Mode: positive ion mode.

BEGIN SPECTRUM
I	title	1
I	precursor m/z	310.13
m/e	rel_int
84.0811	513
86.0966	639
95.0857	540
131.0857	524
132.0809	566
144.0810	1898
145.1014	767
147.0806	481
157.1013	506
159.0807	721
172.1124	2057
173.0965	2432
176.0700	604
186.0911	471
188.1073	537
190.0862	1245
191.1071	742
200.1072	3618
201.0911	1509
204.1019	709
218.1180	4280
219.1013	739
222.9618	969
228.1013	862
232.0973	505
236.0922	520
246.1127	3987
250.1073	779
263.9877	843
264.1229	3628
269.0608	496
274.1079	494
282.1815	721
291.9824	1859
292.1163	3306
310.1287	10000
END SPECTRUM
Reads as calcium adduct ion (CaC12H25NO4Na+). Observed at 3.1 min.

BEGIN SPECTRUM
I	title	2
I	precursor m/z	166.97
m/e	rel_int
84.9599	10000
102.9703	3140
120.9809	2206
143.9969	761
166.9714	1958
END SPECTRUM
Likely inorganic or metal-containing ion. Observed at 3.1 min.

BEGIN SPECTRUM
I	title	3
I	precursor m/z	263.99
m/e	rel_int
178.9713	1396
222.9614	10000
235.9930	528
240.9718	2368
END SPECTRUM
Likely inorganic or metal-containing ion. Observed at 3.2 min.

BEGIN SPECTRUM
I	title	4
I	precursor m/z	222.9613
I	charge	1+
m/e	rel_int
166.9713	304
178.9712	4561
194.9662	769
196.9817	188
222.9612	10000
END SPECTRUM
Likely inorganic or metal-containing ion. Observed at 3.2 min.

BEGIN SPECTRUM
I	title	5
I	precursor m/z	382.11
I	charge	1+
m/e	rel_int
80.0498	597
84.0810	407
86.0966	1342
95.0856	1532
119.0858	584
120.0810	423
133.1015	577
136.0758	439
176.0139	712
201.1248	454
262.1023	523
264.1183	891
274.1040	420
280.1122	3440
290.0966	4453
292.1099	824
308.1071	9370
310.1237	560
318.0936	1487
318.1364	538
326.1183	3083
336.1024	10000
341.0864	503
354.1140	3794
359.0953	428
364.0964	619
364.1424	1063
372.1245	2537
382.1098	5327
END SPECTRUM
Low-mass fragments fit 133.1015 C10H13+, 119.0858 C9H11+, 95.0856 C7H11+, 86.0966 C5H12N+, 80.0498 C5H6N+. Formula: undetermined. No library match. Observed at 3.3 min.

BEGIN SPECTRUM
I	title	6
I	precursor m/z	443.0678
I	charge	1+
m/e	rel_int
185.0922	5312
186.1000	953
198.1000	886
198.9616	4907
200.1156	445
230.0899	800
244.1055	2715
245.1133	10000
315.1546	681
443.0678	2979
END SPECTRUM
Formula: undetermined. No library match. Observed at 3.3 min.

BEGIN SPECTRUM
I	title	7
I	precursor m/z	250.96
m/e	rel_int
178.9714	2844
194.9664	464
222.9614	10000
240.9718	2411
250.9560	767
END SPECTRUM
Likely inorganic or metal-containing ion. Observed at 3.3 min.

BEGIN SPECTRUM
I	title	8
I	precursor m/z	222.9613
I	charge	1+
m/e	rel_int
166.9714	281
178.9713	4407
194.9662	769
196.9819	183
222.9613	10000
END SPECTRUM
Likely inorganic or metal-containing ion. Observed at 3.3 min.

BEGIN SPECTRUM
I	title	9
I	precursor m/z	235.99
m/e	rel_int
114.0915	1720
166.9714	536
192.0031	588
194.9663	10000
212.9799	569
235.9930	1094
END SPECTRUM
Likely inorganic or metal-containing ion. Observed at 3.3 min.

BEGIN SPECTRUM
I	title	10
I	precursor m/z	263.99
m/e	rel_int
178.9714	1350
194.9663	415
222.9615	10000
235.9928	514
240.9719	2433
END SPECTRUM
Likely inorganic or metal-containing ion. Observed at 3.3 min.

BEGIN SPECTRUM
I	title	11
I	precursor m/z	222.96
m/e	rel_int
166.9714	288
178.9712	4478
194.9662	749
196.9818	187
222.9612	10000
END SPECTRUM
Likely inorganic or metal-containing ion. Observed at 3.4 min.

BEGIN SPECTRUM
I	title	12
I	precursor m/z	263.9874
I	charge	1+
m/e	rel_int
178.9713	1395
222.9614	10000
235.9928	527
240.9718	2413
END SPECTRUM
Likely inorganic or metal-containing ion. Observed at 3.4 min.

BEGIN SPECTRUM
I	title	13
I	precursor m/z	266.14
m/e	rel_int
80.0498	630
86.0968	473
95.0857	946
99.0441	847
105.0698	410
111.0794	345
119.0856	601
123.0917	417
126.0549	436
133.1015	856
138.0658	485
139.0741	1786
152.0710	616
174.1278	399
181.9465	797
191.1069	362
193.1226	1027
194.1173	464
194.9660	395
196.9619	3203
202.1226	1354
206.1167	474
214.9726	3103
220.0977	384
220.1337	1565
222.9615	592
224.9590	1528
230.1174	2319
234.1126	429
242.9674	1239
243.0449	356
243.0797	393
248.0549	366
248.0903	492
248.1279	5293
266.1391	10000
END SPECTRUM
Low-mass fragments fit 174.1278 C12H16N+, 152.0710 C8H10NO2+, 133.1015 C10H13+, 126.0549 C6H8NO2+, 123.0917 C7H11N2+, 119.0856 C9H11+, 105.0698 C8H9+, 99.0441 C5H7O2+, 95.0857 C7H11+, 86.0968 C5H12N+, 80.0498 C5H6N+. Formula: undetermined. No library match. Observed at 3.4 min.

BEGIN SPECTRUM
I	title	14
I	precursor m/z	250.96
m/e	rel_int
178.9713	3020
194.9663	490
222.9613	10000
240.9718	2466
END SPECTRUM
Likely inorganic or metal-containing ion. Observed at 3.5 min.

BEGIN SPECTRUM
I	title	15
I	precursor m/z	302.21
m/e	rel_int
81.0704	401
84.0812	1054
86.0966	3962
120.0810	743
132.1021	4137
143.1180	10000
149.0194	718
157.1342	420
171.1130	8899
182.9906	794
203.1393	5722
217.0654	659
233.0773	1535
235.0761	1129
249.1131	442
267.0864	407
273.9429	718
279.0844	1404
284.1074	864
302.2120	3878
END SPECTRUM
Low-mass fragments fit 132.1021 C6H14NO2+, 120.0810 C8H10N+, 86.0966 C5H12N+, 84.0812 C5H10N+. Often a marker: 86.0966 (leucine or isoleucine immonium); isomers are possible. Formula: undetermined. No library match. Observed at 3.5 min.

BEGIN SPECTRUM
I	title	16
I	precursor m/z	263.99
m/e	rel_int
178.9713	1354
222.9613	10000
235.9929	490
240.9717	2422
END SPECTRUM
Likely inorganic or metal-containing ion. Observed at 3.5 min.

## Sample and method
Species named by the depositors: Pseudonitzschia
MS platform: Q-Exactive
Extract: unfiltered
Material: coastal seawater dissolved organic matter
Setting: coastal seawater site
Dataset: Pseudonitzschia Metabolomes
Accession: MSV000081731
